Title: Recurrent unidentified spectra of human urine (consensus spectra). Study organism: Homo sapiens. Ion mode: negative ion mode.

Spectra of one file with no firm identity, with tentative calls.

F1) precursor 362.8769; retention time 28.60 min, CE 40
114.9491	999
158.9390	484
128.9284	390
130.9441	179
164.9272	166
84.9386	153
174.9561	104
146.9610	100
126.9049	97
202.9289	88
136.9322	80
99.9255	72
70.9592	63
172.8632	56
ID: Likely inorganic or metal-containing ion.

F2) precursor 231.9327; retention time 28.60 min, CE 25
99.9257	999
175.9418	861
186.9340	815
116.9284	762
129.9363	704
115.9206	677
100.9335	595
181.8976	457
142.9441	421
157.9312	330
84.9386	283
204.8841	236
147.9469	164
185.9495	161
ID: Likely inorganic or metal-containing ion.

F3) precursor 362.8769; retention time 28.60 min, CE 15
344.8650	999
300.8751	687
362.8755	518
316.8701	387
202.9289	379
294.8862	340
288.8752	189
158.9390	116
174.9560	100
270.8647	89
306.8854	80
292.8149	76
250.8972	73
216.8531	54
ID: Likely inorganic or metal-containing ion.

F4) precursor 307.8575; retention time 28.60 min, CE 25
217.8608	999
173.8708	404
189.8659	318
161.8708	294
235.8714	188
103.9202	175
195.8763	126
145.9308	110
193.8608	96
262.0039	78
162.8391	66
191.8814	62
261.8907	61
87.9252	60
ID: Likely inorganic or metal-containing ion.

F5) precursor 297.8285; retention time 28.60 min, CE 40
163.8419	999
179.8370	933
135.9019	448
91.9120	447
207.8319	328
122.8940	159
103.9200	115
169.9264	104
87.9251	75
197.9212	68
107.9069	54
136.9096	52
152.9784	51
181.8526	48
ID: Likely inorganic or metal-containing ion.

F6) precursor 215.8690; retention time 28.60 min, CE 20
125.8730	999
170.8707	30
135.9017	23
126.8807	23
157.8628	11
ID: Likely inorganic or metal-containing ion.

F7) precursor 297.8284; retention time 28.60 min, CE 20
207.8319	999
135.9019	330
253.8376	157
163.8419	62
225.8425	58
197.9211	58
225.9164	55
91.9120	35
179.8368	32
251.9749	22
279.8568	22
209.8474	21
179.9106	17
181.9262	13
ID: Likely inorganic or metal-containing ion.

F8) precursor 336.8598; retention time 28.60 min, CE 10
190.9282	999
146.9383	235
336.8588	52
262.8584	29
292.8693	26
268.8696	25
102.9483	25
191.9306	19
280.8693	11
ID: Likely inorganic or metal-containing ion.

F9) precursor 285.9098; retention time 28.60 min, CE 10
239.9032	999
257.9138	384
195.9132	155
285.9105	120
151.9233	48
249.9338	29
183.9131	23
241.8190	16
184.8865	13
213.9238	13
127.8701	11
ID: Likely inorganic or metal-containing ion.

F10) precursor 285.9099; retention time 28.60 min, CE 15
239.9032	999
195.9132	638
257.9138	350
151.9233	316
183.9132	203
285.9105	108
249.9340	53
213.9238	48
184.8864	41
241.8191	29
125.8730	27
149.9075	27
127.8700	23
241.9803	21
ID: Likely inorganic or metal-containing ion.

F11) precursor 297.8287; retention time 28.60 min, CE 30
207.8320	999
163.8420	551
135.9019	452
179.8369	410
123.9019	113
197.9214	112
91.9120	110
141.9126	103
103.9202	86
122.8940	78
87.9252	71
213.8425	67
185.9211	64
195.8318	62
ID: Likely inorganic or metal-containing ion.

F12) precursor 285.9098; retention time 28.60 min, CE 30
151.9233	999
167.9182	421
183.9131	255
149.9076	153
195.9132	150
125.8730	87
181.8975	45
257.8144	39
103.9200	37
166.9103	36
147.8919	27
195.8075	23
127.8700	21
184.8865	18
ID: Likely inorganic or metal-containing ion.

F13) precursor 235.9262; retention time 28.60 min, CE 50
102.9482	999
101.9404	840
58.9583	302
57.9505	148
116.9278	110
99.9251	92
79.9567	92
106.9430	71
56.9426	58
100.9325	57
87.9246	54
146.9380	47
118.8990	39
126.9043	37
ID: Likely inorganic or metal-containing ion.

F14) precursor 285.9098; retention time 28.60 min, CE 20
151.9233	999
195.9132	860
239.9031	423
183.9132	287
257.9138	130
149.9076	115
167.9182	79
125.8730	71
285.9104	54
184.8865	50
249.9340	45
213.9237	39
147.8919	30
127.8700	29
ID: Likely inorganic or metal-containing ion.

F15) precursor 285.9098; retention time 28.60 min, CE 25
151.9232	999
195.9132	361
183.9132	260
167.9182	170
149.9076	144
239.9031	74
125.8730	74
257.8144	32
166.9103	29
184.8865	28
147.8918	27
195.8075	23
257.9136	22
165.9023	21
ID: Likely inorganic or metal-containing ion.
